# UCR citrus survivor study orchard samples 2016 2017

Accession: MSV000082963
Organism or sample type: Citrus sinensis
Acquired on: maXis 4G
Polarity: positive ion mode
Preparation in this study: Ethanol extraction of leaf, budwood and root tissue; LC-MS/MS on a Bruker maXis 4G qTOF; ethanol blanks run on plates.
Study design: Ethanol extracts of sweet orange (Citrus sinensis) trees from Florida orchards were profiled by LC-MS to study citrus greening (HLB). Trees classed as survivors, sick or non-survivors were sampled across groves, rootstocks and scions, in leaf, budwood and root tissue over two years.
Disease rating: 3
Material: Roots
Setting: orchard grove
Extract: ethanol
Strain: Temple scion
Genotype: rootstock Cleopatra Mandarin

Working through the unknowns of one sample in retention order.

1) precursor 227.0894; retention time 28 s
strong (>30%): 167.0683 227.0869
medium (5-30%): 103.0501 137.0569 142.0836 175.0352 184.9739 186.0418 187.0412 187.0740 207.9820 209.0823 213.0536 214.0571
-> Mass differences fit C2H4O2 to 167.0683. No formula scored well. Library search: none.

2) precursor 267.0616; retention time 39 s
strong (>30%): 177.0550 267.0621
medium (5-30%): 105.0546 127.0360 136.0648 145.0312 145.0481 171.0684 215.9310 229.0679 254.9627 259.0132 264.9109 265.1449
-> By mass alone: 105.0546 C4H9O3+. No formula scored well. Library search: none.

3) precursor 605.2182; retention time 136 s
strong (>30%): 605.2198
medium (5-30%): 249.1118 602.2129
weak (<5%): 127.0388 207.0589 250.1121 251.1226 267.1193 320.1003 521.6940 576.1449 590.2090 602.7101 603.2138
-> The ion is C28H38NaO13+.
